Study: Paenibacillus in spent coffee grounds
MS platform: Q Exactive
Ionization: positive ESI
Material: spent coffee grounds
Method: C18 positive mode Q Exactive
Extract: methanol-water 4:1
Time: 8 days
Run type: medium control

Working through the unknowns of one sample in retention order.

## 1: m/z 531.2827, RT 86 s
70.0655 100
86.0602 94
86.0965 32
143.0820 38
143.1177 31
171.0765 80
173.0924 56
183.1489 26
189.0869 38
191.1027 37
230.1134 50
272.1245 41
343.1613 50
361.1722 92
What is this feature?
Fragments with one fitting formula: 173.0924 C7H13N2O3+, 171.0765 C7H11N2O3+, 143.1177 C7H15N2O+, 143.0820 C6H11N2O2+, 86.0965 C5H12N+, 86.0602 C4H8NO+, 70.0655 C4H8N+. Formula: undetermined. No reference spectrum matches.

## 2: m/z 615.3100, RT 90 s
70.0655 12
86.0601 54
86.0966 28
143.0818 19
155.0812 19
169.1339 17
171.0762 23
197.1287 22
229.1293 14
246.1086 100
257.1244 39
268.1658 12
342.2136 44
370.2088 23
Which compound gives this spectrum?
Best ion formula, uncertain: C25H43N8O10+.
Fragment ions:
  370.2088 C16H28N5O5+
  342.2136 C15H28N5O4+
  268.1658 C13H22N3O3+
  257.1244 C10H17N4O4+
  246.1086 C9H16N3O5+
  229.1293 C9H17N4O3+
  197.1287 C10H17N2O2+
  171.0762 C7H11N2O3+
  169.1339 C9H17N2O+
  155.0812 C7H11N2O2+
  143.0818 C6H11N2O2+
  86.0966 C5H12N+
  86.0601 C4H8NO+
  70.0655 C4H8N+

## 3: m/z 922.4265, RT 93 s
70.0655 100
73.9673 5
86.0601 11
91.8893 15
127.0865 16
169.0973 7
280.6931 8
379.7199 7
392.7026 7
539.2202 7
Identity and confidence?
Fragments with one fitting formula: 169.0973 C8H13N2O2+, 127.0865 C6H11N2O+, 86.0601 C4H8NO+, 70.0655 C4H8N+. Formula: undetermined. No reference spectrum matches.

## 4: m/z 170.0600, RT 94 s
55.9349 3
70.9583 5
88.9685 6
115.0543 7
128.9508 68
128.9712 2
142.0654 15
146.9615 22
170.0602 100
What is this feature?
[M+H-H2O]+ of C11H9NO2; best candidate, uncertain: Indoleacrylic acid, O=C(O)C=Cc1c[nH]c2ccccc12.

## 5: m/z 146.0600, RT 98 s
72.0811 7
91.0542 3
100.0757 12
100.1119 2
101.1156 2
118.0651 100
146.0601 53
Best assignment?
Composition C9H8NO+; not identified further. This scan alone may not settle the call.
Fragment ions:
  146.0601 precursor
  118.0651 C8H8N+ (CO lost)

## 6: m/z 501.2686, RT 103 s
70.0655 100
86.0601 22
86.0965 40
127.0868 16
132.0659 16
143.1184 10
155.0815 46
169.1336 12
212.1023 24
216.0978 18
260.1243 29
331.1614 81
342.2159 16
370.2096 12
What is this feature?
Likely formula C21H36N6O8 ([M+H]+, ion C21H37N6O8+).
Fragment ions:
  331.1614 C13H23N4O6+ (C8H14N2O2 lost)
  260.1243 C10H18N3O5+
  216.0978 C8H14N3O4+
  212.1023 C9H14N3O3+
  169.1336 C9H17N2O+
  155.0815 C7H11N2O2+
  143.1184 C7H15N2O+
  132.0659 C5H10NO3+
  127.0868 C6H11N2O+
  86.0965 C5H12N+
  86.0601 C4H8NO+
  70.0655 C4H8N+

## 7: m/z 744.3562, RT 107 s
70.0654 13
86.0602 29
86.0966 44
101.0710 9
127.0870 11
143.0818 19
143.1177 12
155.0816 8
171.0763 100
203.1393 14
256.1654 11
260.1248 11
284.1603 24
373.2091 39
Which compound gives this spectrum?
Fragments with one fitting formula: 171.0763 C7H11N2O3+, 155.0816 C7H11N2O2+, 143.1177 C7H15N2O+, 143.0818 C6H11N2O2+, 127.0870 C6H11N2O+, 101.0710 C4H9N2O+, 86.0966 C5H12N+, 86.0602 C4H8NO+, 70.0654 C4H8N+. Formula: undetermined. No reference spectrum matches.

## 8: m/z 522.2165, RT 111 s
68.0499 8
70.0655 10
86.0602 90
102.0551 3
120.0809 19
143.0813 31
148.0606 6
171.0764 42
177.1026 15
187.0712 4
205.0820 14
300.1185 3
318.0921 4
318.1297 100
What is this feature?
Fragments with one fitting formula: 171.0764 C7H11N2O3+, 148.0606 C5H10NO4+, 143.0813 C6H11N2O2+, 120.0809 C8H10N+, 86.0602 C4H8NO+, 70.0655 C4H8N+, 68.0499 C4H6N+. Formula: undetermined. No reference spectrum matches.
